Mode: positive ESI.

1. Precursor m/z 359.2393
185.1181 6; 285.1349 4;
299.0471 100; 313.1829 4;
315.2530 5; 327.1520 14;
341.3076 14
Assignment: Reads as siloxane background ion. This scan alone may not settle the call. Elutes at 11.9 min.

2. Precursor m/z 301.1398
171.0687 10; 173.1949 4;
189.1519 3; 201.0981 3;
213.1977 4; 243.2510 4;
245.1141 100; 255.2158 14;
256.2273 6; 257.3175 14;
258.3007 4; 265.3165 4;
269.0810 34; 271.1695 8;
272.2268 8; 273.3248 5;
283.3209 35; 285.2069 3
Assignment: Tentative composition C16H22NaO4+. Another ion of the same compound would help confirm this. Much of the strong signal is not assigned to this ion. Elutes at 11.9 min.

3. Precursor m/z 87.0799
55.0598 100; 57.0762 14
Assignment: Tentative composition C5H11O+. Much of the strong signal is not assigned to this ion. Elutes at 11.9 min.

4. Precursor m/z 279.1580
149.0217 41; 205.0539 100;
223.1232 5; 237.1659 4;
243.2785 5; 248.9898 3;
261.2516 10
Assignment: Tentative composition C16H23O4+. This scan alone may not settle the call. Much of the strong signal is not assigned to this ion. Elutes at 11.9 min.

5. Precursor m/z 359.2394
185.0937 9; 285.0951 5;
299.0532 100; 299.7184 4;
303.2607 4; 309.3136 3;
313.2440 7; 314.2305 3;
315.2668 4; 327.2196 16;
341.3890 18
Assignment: Reads as siloxane background ion. This scan alone may not settle the call. Elutes at 11.8 min.

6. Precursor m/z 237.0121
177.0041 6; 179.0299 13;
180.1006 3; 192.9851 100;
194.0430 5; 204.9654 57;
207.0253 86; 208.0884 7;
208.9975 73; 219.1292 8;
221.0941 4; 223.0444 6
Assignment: Reads as inorganic or metal-containing ion. This scan alone may not settle the call. Elutes at 11.9 min.

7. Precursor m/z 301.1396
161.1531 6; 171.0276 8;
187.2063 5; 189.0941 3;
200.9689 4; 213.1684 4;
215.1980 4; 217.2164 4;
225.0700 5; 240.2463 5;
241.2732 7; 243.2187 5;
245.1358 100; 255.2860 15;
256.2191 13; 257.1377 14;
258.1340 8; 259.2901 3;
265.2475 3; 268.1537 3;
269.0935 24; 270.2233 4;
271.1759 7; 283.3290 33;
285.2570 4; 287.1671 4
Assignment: Tentative composition C16H22NaO4+. Another ion of the same compound would help confirm this. Much of the strong signal is not assigned to this ion. Elutes at 11.9 min.

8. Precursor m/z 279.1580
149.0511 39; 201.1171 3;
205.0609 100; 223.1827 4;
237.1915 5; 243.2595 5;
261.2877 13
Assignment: Tentative composition C16H23O4+. This scan alone may not settle the call. Much of the strong signal is not assigned to this ion. Elutes at 11.9 min.

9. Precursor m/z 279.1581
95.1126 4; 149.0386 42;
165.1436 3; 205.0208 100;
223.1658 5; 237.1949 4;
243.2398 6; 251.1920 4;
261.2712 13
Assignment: Tentative composition C16H23O4+. This scan alone may not settle the call. Much of the strong signal is not assigned to this ion. Elutes at 11.9 min.

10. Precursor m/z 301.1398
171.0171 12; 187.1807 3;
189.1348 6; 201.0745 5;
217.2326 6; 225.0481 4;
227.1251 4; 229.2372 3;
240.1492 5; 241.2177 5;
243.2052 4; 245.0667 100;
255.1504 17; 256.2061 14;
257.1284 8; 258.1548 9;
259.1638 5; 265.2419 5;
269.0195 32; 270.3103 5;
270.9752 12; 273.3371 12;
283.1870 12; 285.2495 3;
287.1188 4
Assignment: Composition C16H22NaO4+; not identified further. Another ion of the same compound would help confirm this. Much of the strong signal is not assigned to this ion. Elutes at 11.9 min.

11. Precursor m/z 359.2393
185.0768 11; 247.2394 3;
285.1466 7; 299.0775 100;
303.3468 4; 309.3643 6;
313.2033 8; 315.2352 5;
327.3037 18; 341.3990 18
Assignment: Reads as siloxane background ion. This scan alone may not settle the call. Elutes at 11.8 min.

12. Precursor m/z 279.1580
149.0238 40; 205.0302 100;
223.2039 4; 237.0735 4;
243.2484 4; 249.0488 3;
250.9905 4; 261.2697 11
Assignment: Composition C16H23O4+; not identified further. This scan alone may not settle the call. Much of the strong signal is not assigned to this ion. Elutes at 11.9 min.

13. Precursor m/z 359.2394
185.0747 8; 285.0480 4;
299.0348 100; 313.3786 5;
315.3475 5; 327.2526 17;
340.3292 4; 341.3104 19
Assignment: Reads as siloxane background ion. This scan alone may not settle the call. Elutes at 11.9 min.

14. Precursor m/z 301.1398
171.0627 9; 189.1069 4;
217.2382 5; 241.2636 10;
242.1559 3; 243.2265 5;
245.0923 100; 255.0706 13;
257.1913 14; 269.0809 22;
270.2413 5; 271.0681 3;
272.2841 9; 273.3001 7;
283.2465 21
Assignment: Composition C16H22NaO4+; not identified further. Another ion of the same compound would help confirm this. Elutes at 11.9 min.

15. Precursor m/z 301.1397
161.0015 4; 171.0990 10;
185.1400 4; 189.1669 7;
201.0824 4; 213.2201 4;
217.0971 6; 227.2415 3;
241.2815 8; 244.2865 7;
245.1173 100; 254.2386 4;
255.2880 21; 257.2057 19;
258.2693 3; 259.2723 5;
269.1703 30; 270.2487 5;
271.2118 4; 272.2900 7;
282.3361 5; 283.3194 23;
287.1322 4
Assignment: C16H22NaO4+; most likely C16H22O4 as [M+Na]+. No structure assigned. Class: Benzene and substituted derivatives. Another ion of the same compound would help confirm this. Elutes at 12.0 min.
Peak formulas, by exact mass: 245.1173 = C15H17O3+ (CH5NaO lost); 171.0990 = C7H16NaO3+ (C9H6O lost)

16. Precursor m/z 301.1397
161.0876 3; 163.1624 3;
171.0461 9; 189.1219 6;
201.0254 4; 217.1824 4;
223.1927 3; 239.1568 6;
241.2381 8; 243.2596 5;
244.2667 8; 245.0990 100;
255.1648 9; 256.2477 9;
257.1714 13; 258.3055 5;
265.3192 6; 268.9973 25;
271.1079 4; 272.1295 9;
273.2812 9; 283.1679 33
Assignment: Tentative composition C16H22NaO4+. Another ion of the same compound would help confirm this. Much of the strong signal is not assigned to this ion. Elutes at 11.9 min.

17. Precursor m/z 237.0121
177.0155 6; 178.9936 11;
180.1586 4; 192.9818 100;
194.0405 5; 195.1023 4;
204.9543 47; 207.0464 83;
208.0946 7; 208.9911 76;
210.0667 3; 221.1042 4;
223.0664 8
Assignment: Reads as inorganic or metal-containing ion. This scan alone may not settle the call. Elutes at 12.0 min.

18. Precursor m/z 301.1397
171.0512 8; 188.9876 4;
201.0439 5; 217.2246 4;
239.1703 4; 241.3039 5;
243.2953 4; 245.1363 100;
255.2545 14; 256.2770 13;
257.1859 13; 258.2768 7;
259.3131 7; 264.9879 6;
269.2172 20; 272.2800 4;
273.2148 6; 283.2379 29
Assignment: Tentative composition C16H22NaO4+. Another ion of the same compound would help confirm this. Much of the strong signal is not assigned to this ion. Elutes at 11.9 min.

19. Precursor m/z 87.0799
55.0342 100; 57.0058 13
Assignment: Tentative composition C5H11O+. This scan alone may not settle the call. Much of the strong signal is not assigned to this ion. Elutes at 12.0 min.

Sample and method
Organism: Homo sapiens
Instrument: LTQ Orbitrap Velos (Thermo Scientific)
Sample: material: maternal plasma
Dataset: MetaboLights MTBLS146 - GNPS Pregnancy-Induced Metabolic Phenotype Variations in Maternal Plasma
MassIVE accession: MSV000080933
